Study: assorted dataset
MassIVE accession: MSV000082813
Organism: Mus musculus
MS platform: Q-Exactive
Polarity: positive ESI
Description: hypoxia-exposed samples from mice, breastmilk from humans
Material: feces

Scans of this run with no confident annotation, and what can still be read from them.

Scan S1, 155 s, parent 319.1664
large [50-100%]: 319.1658 [C17H23N2O4+ (precursor)]; 301.1553 [C17H21N2O3+]; 257.1652 [C16H21N2O+]; 196.0978 [C10H14NO3+]; 241.0975 [C14H13N2O2+] | medium [10-50%]: 283.1083; 86.0966 [C5H12N+]; 107.0494 [C7H7O+]; 194.0820 [C10H12NO3+]; 123.0445 [C7H7O2+]
ID: Tentative composition C17H23N2O4+. This scan alone may not settle the call.

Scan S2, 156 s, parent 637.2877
large [50-100%]: 311.1393 [C18H19N2O3+]; 166.0866 [C9H12NO2+]; 452.2185 [C25H30N3O5+]; 164.0707 [C9H10NO2+] | medium [10-50%]: 140.0712 [C7H10NO2+]; 313.1551 [C18H21N2O3+]; 337.1186 [C19H17N2O4+]; 312.1448; 453.2217; 339.1342 [C19H19N2O4+]
ID: Tentative composition C33H41N4O9+.

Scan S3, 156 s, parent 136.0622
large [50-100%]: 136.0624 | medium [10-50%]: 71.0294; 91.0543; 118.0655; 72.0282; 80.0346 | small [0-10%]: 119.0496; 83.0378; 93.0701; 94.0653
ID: Tentative composition C5H6N5+.

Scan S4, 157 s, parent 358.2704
large [50-100%]: 86.0966 [C5H12N+] | medium [10-50%]: 199.1814 [C11H23N2O+]; 227.1758 [C12H23N2O2+]; 204.0638 | small [0-10%]: 87.1000; 245.1864 [C12H25N2O3+]; 120.0812 [C8H10N+]; 70.0655 [C4H8N+]; 200.1849; 93.0701 [C7H9+]
ID: C18H36N3O4+; most likely C18H35N3O4 as [M+H]+. No structure assigned.
Ranked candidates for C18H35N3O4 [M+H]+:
- Leu-leu-leu, CC(C)CC(N)C(=O)NC(CC(C)C)C(=O)NC(CC(C)C)C(=O)O (0.15)
- Ile-Ile-Ile, CCC(C)C(N)C(=O)NC(C(=O)NC(C(=O)O)C(C)CC)C(C)CC (0.04)
- not listed (0.81)

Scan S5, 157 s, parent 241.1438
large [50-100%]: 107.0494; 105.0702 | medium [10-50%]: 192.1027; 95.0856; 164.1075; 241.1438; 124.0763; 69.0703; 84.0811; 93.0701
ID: Losses from the precursor: C6H10O4 to 95.0856. Fragments with one fitting formula: 164.1075 C10H14NO+, 107.0494 C7H7O+, 105.0702 C8H9+, 95.0856 C7H11+, 93.0701 C7H9+, 84.0811 C5H10N+, 69.0703 C5H9+.

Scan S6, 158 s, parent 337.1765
large [50-100%]: 164.0708 [C9H10NO2+]; 182.0819 [C9H12NO3+] | medium [10-50%]: 136.0763 [C8H10NO+] | small [0-10%]: 165.0743; 124.0762 [C7H10NO+]; 183.0853; 86.0966 [C5H12N+]; 146.0274; 84.0810; 120.0813
ID: Tentative composition C17H25N2O5+. This ion alone may not settle the call.

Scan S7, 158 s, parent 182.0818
large [50-100%]: 136.0763 [C8H10NO+]; 113.9641; 164.0708 [C9H10NO2+] | medium [10-50%]: 131.9748; 72.9375; 159.9694; 141.9591; 123.0445 [C7H7O2+]; 165.0550 [C9H9O3+]; 90.9478
ID: C9H12NO3+; most likely C9H11NO3 as [M+H]+. No structure assigned.

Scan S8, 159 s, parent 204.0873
large [50-100%]: 126.0554 [C6H8NO2+]; 138.0556 [C7H8NO2+]; 84.0446 [C4H6NO+] | medium [10-50%]: 144.0660 [C6H10NO3+]; 188.0713; 146.0604; 60.0449 [C2H6NO+]; 168.0658 [C8H10NO3+]; 186.0764 [C8H12NO4+]; 96.0445 [C5H6NO+]
ID: [M+H-H2O]+ of C8H15NO6; a weak lead is N-acetylglucosamine, CC(=O)NC1C(O)OC(CO)C(O)C1O or something close to it. Likely class: Organooxygen compounds.
Ranked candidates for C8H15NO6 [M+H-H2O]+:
- N-acetylglucosamine, CC(=O)NC1C(O)OC(CO)C(O)C1O (0.41)
- N-Acetyl-D-Mannosamine, CC(=O)NC(C=O)C(O)C(O)C(O)CO (0.04)
- CC(=O)NC1C(O)C(O)OC(CO)C1O (0.03)
- not listed (0.52)

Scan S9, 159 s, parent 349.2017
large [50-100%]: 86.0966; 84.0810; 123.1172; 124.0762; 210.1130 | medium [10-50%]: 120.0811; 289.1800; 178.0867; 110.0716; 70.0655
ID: Losses from the precursor: C2H4O2 to 289.1800. Fragments with one fitting formula: 124.0762 C7H10NO+, 123.1172 C9H15+, 120.0811 C8H10N+, 110.0716 C5H8N3+, 86.0966 C5H12N+, 84.0810 C5H10N+, 70.0655 C4H8N+.

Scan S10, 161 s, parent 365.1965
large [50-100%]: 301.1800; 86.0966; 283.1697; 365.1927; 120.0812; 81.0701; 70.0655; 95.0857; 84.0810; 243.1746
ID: Candidate ion formulas, none certain: C21H25N4O2+ (95% of fragment height). Losses from the precursor: CH2O2 + H2O to 301.1800. Fragments with one fitting formula: 120.0812 C8H10N+, 95.0857 C7H11+, 86.0966 C5H12N+, 84.0810 C5H10N+, 81.0701 C6H9+, 70.0655 C4H8N+.

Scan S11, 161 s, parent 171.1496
large [50-100%]: 86.0966 [C5H12N+]; 171.1495 [C9H19N2O+ (precursor)] | medium [10-50%]: 89.0711 [C3H9N2O+]; 130.0504; 84.0446 [C4H6NO+]; 72.0447 [C3H6NO+]; 132.1024; 148.9773; 150.0145; 109.1015 [C8H13+]
ID: C9H19N2O+; most likely C9H18N2O as [M+H]+. No structure assigned. This scan alone may not settle the call.

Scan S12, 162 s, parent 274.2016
large [50-100%]: 274.2015 [C14H28NO4+ (precursor)]; 214.1807 [C12H24NO2+]; 116.0709 [C5H10NO2+] | medium [10-50%]: 102.0551 [C4H8NO2+]; 71.0858 [C5H11+]; 57.0704 [C4H9+]; 162.0762 [C6H12NO4+] | small [0-10%]: 215.1839; 84.0446 [C4H6NO+]; 161.1326 [C12H17+]
ID: C14H28NO4+; most likely C14H27NO4 as [M+H]+. No structure assigned. Likely class: Carboxylic acids and derivatives.

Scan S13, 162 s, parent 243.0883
large [50-100%]: 243.0880 [C12H11N4O2+ (precursor)] | medium [10-50%]: 172.0872 [C10H10N3+]; 216.0771 [C11H10N3O2+] | small [0-10%]: 86.0966; 170.0602 [C11H8NO+]; 84.0809; 200.0826 [C11H10N3O+]; 196.1342; 119.0859 [C9H11+]; 127.0508 [C5H7N2O2+]
ID: Tentatively lumichrome, Cc1cc2nc3[nH]c(=O)[nH]c(=O)c3nc2cc1C (C12H10N4O2, [M+H]+). Likely class: Pteridines and derivatives.
Ranked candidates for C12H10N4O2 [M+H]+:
- lumichrome, Cc1cc2nc3[nH]c(=O)[nH]c(=O)c3nc2cc1C (0.58)
- not listed (0.42)

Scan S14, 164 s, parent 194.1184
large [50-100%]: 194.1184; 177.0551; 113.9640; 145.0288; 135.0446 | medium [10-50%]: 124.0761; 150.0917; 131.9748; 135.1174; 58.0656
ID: Tentative composition C11H16NO2+. This scan alone may not settle the call.

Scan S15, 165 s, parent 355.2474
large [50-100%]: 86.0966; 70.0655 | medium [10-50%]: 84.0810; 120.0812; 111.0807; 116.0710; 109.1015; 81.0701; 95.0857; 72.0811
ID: Fragments with one fitting formula: 120.0812 C8H10N+, 116.0710 C5H10NO2+, 111.0807 C7H11O+, 109.1015 C8H13+, 95.0857 C7H11+, 86.0966 C5H12N+, 84.0810 C5H10N+, 81.0701 C6H9+, 72.0811 C4H10N+, 70.0655 C4H8N+.
